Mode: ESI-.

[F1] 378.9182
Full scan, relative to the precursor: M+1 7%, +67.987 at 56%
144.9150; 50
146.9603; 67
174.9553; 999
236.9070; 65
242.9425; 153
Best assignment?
Reads as inorganic or metal-containing ion. (p = 0.80). Eluted at 21.4 min. Energy setting: 25.

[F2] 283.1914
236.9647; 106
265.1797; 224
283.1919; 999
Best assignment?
C16H27O4-; most likely C16H28O4 as [M-H]-. No structure assigned. This scan alone may not settle the call. (p = 0.85) The spectrum may be mixed. Eluted at 21.5 min. Energy setting: 25.
Assigned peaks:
  283.1919 = C16H27O4- precursor
  265.1797 = C16H25O3-
Possible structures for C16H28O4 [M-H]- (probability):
  Koninginin A, CCCCCCC1OC23OC1CCC2C(O)CCC3O 0.23
  10-Hexyl-11,12-dioxatricyclo[7.2.1.01,6]dodecane-2,3-diol, CCCCCCC1OC23OC1CCC2CCC(O)C3O 0.06
  Koninginin C, CCCCCCC1OC23OC1CCC2CC(O)CC3O 0.03
  none of these 0.68

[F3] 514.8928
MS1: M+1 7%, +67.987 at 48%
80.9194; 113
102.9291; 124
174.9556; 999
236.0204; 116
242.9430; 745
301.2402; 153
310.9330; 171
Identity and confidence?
Reads as inorganic or metal-containing ion. (p = 0.80). Eluted at 21.5 min. Energy setting: 25.

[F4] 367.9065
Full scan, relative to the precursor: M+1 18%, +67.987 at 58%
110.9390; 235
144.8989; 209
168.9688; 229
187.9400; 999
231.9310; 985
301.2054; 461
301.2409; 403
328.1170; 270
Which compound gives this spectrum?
Reads as inorganic or metal-containing ion. (p = 0.80). Eluted at 21.6 min. Energy setting: 25.

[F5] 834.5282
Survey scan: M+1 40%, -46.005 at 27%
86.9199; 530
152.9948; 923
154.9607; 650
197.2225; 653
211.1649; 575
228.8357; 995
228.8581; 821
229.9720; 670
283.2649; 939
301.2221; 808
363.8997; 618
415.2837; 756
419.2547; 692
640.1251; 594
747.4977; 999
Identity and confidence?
The ion is C46H77NO10P-. This scan alone may not settle the call. Some main peaks are unassigned, so the spectrum may be mixed. Eluted at 21.7 min. Energy setting: 25.

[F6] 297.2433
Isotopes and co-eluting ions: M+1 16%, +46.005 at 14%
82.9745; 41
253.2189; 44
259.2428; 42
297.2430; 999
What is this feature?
The ion is C18H33O3-. This scan alone may not settle the call. Eluted at 21.7 min. Energy setting: 25.

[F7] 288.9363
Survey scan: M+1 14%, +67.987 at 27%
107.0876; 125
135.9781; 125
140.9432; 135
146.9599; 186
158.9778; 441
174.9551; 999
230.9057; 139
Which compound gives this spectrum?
Reads as inorganic or metal-containing ion. (p = 0.80). Eluted at 21.6 min. Energy setting: 25.

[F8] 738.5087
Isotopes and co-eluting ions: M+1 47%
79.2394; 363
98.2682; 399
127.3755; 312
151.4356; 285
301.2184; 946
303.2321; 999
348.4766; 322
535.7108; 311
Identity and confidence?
Likely the lipid PE 36:4 (C41H74NO8P, [M-H]-). Some main peaks are unassigned, so the spectrum may be mixed. Eluted at 21.6 min. Energy setting: 25.

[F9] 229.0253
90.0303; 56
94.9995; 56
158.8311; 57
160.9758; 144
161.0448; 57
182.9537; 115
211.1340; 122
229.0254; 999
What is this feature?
Reads as inorganic or metal-containing ion. This scan alone may not settle the call. (p = 0.78) The spectrum may be mixed. Eluted at 21.5 min. Energy setting: 25.

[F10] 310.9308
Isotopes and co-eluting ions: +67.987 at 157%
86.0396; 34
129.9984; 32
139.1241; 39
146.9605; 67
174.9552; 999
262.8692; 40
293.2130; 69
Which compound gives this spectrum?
Reads as inorganic or metal-containing ion. (p = 0.80). Eluted at 21.5 min. Energy setting: 25.

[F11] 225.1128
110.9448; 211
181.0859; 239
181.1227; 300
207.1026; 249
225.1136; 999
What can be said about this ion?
C12H17O4-; most likely C12H18O4 as [M-H]-. No structure assigned. (p = 0.86) The spectrum may be mixed. Eluted at 21.5 min. Energy setting: 25.
Assigned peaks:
  225.1136 = C12H17O4- precursor
  207.1026 = C12H15O3-
  181.1227 = C11H17O2-
  181.0859 = C10H13O3-

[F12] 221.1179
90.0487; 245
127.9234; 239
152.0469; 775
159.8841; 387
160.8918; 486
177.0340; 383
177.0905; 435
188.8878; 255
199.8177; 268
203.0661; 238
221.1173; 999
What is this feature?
Best ion formula, uncertain: C13H17O3-. This scan alone may not settle the call. The spectrum may be mixed. Eluted at 21.4 min. Energy setting: 25.

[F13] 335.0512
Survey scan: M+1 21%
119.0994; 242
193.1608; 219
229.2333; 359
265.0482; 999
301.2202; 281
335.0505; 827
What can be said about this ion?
[M-H]- of C15H10F6O2; best candidate, uncertain: Bisphenol AF, Oc1ccc(C(c2ccc(O)cc2)(C(F)(F)F)C(F)(F)F)cc1. Eluted at 21.5 min. Energy setting: 25.

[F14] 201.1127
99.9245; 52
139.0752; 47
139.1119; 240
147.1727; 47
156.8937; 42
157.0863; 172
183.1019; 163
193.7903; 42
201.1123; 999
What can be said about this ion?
Best ion formula, uncertain: C10H17O4-. This scan alone may not settle the call. (p = 0.90) The spectrum may be mixed. Eluted at 21.6 min. Energy setting: 25.
Assigned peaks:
  201.1123 = C10H17O4- precursor
  183.1019 = C10H15O3-
  157.0863 = C8H13O3-
  139.1119 = C9H15O-

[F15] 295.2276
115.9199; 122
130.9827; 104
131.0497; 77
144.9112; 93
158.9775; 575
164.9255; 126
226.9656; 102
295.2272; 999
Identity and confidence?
Reads as inorganic or metal-containing ion. This scan alone may not settle the call. (p = 0.78) The spectrum may be mixed. Eluted at 21.6 min. Energy setting: 25.

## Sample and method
Species: Mus musculus
Mass spectrometer: Thermo Q Exactive Plus Orbitrap
Preparation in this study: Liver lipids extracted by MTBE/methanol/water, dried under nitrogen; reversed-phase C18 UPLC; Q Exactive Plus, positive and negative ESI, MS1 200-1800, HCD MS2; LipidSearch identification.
This injection: genotype: wild type; material: liver; treatment: 24 h fasting, no NAC; method: negative mode, reversed phase C18; chromatography: Reversed phase; ACQUITY UPLC CSH C18 (100 x 2.1mm,1.7um)
Project: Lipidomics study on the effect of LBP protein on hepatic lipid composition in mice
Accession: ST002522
